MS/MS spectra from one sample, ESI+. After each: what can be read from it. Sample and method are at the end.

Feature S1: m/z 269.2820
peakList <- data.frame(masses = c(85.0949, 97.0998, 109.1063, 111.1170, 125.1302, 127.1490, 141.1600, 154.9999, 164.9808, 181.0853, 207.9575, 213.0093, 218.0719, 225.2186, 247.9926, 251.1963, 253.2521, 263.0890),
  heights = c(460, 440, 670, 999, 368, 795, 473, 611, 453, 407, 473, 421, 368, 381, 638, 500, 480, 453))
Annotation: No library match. No formula scored well. RT 2.4 min.

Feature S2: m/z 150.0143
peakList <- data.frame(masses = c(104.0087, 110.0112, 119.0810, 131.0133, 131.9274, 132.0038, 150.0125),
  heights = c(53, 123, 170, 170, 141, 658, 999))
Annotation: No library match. No formula scored well. Mass differences fit H2O to 132.0038. RT 1.2 min.

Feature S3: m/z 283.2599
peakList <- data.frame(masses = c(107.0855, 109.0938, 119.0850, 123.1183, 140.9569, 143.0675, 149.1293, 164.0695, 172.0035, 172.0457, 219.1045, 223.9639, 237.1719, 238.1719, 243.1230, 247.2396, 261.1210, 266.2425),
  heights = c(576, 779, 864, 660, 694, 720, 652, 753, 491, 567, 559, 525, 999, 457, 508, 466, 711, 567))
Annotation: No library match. No formula scored well. Mass differences fit 2 H2O to 247.2396. RT 2.6 min.

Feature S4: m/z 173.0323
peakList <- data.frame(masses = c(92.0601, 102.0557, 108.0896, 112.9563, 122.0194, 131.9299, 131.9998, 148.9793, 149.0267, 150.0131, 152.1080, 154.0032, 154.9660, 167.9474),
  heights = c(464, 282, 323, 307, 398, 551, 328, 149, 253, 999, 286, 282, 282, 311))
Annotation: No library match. No formula scored well. Low-mass fragments fit 102.0557 C4H8NO2+. RT 2.5 min.

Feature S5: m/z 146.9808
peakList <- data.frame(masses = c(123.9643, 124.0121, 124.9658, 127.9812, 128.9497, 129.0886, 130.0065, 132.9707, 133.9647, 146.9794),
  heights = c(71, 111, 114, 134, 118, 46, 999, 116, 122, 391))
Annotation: Likely inorganic or metal-containing ion. A better scan would help confirm this. Estimated probability 0.59. RT 0.9 min.

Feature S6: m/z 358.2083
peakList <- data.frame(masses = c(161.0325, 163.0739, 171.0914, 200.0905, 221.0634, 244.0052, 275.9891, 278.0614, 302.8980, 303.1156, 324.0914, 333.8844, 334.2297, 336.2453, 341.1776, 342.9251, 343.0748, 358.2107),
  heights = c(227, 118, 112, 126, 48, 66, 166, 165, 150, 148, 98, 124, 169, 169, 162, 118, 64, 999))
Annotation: Ion formula probably C15H28N5O5+. A better scan would help confirm this. RT 2.1 min.

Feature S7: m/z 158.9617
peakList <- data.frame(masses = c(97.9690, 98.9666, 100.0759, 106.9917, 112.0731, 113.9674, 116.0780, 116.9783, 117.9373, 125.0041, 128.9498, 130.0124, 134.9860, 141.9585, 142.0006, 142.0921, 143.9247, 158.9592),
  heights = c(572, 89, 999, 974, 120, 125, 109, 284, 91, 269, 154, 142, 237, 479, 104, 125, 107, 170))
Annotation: Likely inorganic or metal-containing ion. A better scan would help confirm this. Estimated probability 0.74. RT 0.8 min.

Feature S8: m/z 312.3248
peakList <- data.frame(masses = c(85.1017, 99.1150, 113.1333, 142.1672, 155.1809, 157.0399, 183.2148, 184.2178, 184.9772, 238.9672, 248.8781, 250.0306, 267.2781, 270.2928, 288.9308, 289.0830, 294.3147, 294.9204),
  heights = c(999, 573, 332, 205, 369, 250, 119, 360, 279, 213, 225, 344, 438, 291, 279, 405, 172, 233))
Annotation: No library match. No formula scored well. Mass differences fit H2O to 294.3147. Low-mass fragments fit 113.1333 C8H17+, 85.1017 C6H13+. RT 2.4 min.

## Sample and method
Sample origin: Homo sapiens
Instrument: maXis
Method: C18 reverse phase, ESI positive, maXis
Extract: methanol-water (4:1)
Clinical group: severe dental caries
Material: saliva
Dentition stage: Mixed
Data set: Children Saliva
